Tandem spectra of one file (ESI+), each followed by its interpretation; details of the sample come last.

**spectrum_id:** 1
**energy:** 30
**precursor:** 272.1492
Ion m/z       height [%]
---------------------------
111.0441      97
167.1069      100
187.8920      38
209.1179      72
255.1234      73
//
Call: Mass differences fit NH3 to 255.1234. Peaks explained: 209.1179 C12H17O3+, 167.1069 C10H15O2+, 111.0441 C6H7O2+. Ion formula probably C13H22NO5+. (p = 0.83) The spectrum may be mixed. Eluted at 122 s.

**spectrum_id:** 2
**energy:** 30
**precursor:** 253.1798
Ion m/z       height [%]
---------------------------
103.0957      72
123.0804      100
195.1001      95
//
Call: Ion formula probably C15H25O3+. The spectrum may be mixed. Eluted at 119 s.

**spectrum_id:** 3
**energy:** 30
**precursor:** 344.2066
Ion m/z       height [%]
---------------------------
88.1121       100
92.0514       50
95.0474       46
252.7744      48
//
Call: Ion formula probably C17H30NO6+. This ion alone may not settle the call. Much of the strong signal is not assigned to this ion. The spectrum may be mixed. Eluted at 121 s.

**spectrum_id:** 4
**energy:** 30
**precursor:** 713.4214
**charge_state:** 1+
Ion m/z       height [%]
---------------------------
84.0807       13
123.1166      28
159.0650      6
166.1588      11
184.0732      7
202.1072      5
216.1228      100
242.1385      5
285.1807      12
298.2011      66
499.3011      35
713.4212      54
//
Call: Ion formula probably C36H61N2O12+. (p = 0.67). Eluted at 121 s.

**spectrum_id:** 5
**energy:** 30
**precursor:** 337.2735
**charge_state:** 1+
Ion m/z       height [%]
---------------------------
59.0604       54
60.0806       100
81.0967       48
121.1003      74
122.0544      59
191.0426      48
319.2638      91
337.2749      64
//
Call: Composition C21H37O3+; not identified further. This scan alone may not settle the call. Much of the strong signal is not assigned to this ion. The spectrum may be mixed. Eluted at 122 s.

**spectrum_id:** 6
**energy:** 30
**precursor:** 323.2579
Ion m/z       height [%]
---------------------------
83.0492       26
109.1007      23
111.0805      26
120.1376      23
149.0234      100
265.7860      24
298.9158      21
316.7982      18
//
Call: Main product ions: 111.0805 C7H11O+, 109.1007 C8H13+, 83.0492 C5H7O+. Ion formula probably C20H35O3+. The spectrum may be mixed. Eluted at 122 s.

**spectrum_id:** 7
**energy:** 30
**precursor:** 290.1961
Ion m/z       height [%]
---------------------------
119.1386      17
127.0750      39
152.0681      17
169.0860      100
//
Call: Ion formula probably C14H28NO5+. This scan alone may not settle the call. Much of the strong signal is not assigned to this ion. The spectrum may be mixed. Eluted at 120 s.

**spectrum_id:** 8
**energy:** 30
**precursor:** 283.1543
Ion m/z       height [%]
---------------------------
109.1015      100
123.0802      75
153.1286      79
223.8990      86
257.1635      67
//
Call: Ion formula probably C15H23O5+. This scan alone may not settle the call. The spectrum may be mixed. Eluted at 122 s.

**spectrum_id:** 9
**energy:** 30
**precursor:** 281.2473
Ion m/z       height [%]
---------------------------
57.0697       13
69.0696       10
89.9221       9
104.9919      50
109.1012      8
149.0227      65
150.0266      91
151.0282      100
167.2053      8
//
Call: Ion formula probably C18H33O2+. This scan alone may not settle the call. Much of the strong signal is not assigned to this ion. The spectrum may be mixed. Eluted at 119 s.

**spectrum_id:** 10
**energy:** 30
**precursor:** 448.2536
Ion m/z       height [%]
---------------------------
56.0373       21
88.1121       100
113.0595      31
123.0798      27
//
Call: Composition C21H38NO9+; not identified further. This scan alone may not settle the call. (p = 0.96) The spectrum may be mixed. Eluted at 119 s.

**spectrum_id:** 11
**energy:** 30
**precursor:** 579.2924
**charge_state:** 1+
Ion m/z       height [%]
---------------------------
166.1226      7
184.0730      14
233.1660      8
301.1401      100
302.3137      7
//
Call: Ion formula probably C32H44NaO8+. (p = 0.85). Eluted at 121 s.

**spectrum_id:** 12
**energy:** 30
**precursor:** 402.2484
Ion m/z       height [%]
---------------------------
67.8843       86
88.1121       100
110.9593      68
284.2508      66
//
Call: Ion formula probably C20H36NO7+. This ion alone may not settle the call. Much of the strong signal is not assigned to this ion. The spectrum may be mixed. Eluted at 121 s.

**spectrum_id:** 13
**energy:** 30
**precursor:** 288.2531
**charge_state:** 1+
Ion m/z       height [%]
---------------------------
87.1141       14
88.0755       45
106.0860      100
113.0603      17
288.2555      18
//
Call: Peaks explained: 113.0603 C6H9O2+, 106.0860 C4H12NO2+, 88.0755 C4H10NO+. [M+H]+ of C16H33NO3; a weak lead is Lauryl diethanolamide, CCCCCCCCCCCC(=O)N(CCO)CCO or something close to it. Class: Fatty Acyls. (p = 0.64) The spectrum may be mixed. Eluted at 119 s.
Possible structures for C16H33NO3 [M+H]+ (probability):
  32% Lauryl diethanolamide, CCCCCCCCCCCC(=O)N(CCO)CCO
  68% something else

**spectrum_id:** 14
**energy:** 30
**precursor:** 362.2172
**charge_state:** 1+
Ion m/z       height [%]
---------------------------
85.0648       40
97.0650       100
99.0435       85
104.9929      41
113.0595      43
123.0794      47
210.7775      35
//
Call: Composition C17H32NO7+; not identified further. This scan alone may not settle the call. (p = 0.95). Eluted at 121 s.

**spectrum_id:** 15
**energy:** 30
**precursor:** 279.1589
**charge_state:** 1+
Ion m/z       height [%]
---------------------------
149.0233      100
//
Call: [M+H]+ of C16H22O4; a weak lead is Dibutyl phthalate, CCCCOC(=O)c1ccccc1C(=O)OCCCC or something close to it. Class: Benzene and substituted derivatives. (p = 0.55). Eluted at 120 s.
Possible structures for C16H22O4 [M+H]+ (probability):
  55% Dibutyl phthalate, CCCCOC(=O)c1ccccc1C(=O)OCCCC
  11% Diisobutyl phthalate, CC(C)COC(=O)c1ccccc1C(=O)OCC(C)C
  34% something else

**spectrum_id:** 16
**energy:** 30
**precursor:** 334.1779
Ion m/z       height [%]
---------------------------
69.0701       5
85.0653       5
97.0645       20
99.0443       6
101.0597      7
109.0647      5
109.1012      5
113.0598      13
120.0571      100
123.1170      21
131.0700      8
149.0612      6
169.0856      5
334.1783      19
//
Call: Formula candidates: C15H29NO5P+ (90% of fragment height); C16H29ClNO4+ (85% of fragment height). Top candidate: [M+H]+ of C15H28NO5P. If C15H29NO5P+: assigned ions: 123.1170 C9H15+, 113.0598 C6H9O2+, 109.0647 C7H9O+, 101.0597 C5H9O2+, 99.0443 C5H7O2+, 97.0645 C6H9O+. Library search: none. The spectrum may be mixed. Eluted at 119 s.

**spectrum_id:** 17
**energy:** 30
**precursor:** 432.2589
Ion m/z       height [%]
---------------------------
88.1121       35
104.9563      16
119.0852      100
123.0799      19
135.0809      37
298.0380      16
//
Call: Small ions: 123.0799 C8H11O+, 119.0852 C9H11+, 88.1121 C5H14N+. No confident formula. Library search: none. The spectrum may be mixed. Eluted at 122 s.

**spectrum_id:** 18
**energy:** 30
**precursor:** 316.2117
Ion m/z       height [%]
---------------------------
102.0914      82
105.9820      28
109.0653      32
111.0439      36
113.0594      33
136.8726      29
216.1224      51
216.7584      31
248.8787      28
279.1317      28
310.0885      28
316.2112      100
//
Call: Composition C16H30NO5+; not identified further. This scan alone may not settle the call. (p = 0.92). Eluted at 120 s.
Possible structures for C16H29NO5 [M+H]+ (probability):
  15% COC(=O)CCC(=O)OCCN1C(C)(C)CC(O)CC1(C)C
  85% something else

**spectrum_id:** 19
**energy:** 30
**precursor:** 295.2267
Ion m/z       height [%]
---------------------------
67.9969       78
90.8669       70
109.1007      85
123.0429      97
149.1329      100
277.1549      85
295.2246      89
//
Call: Composition C18H31O3+; not identified further. This scan alone may not settle the call. (p = 0.97) The spectrum may be mixed. Eluted at 121 s.

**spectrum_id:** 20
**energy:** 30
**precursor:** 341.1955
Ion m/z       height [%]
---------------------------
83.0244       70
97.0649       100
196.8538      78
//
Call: Ion formula probably C18H29O6+. This scan alone may not settle the call. The spectrum may be mixed. Eluted at 119 s.

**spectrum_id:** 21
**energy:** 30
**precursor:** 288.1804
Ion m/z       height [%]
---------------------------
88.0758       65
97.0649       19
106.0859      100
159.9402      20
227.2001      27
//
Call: Ion formula probably C14H26NO5+. This scan alone may not settle the call. (p = 0.87) The spectrum may be mixed. Eluted at 120 s.

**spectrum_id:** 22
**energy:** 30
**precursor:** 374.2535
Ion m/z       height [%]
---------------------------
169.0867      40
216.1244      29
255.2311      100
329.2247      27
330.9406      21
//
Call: Composition C19H36NO6+; not identified further. This scan alone may not settle the call. The spectrum may be mixed. Eluted at 121 s.

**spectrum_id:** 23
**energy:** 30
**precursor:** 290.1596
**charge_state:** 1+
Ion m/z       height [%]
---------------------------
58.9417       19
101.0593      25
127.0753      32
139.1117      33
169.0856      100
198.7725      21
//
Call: Fragments: 169.0856 C9H13O3+, 139.1117 C9H15O+, 127.0753 C7H11O2+, 101.0593 C5H9O2+. C13H24NO6+; most likely C13H20O6 as [M+NH4]+. No structure assigned. (p = 0.89). Eluted at 121 s.

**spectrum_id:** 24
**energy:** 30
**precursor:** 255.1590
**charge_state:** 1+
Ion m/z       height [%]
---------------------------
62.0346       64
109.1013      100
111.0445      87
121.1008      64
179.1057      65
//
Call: Mass differences fit C6H10O4 to 109.1013. Ion formula probably C14H23O4+. (p = 0.85) The spectrum may be mixed. Eluted at 119 s.
Possible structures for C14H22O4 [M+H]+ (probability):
  6% [(2S)-5-oxo-2H-pyran-2-yl]methyl octanoate, CCCCCCCC(=O)OCC1C=CC(=O)CO1
  4% CC(=O)OC(C)CCCCCC1CC=CC(=O)O1 (in silico)
  3% 2-cyclohexyl-1,4-dioxecane-5,10-dione, O=C1CCCCC(=O)OC(C2CCCCC2)CO1
  87% something else

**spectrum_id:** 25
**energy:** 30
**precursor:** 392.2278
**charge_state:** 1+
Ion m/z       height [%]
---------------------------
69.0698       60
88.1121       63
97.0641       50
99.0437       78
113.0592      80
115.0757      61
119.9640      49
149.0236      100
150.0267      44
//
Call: Assigned ions: 149.0236 C8H5O3+, 113.0592 C6H9O2+, 99.0437 C5H7O2+. Ion formula probably C18H34NO8+. (p = 0.74). Eluted at 120 s.

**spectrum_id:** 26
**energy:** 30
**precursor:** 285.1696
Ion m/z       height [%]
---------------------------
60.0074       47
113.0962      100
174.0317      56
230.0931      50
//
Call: Composition C15H25O5+; not identified further. This scan alone may not settle the call. Much of the strong signal is not assigned to this ion. The spectrum may be mixed. Eluted at 119 s.

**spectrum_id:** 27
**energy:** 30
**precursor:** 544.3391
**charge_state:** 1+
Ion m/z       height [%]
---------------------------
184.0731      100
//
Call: Tentatively the lipid LPC 20:4 (C28H50NO7P, [M+H]+). (p = 0.52). Eluted at 120 s.

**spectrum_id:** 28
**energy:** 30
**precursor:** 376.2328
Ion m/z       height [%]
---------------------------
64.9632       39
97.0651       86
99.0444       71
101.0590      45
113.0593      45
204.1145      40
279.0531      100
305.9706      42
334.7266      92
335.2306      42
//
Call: Ion formula probably C18H34NO7+. This scan alone may not settle the call. (p = 0.70) The spectrum may be mixed. Eluted at 121 s.

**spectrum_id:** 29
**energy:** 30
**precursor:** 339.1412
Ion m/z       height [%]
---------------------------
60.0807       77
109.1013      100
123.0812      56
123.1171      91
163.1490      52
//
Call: C15H24NaO7+; most likely C15H24O7 as [M+Na]+. No structure assigned. This ion alone may not settle the call. (p = 0.80) The spectrum may be mixed. Eluted at 119 s.

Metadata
Source: Caenorhabditis elegans
Mass spectrometer: Thermo Orbitrap ID-X Tribrid
Medium: NGM plates with OP50, 51 mM NaCl
Method: positive mode lipidomics, C18
Genotype: osm-8(dr170) mutant
Material: whole worms (day 1 adults)
Time: day 1 adult
Sample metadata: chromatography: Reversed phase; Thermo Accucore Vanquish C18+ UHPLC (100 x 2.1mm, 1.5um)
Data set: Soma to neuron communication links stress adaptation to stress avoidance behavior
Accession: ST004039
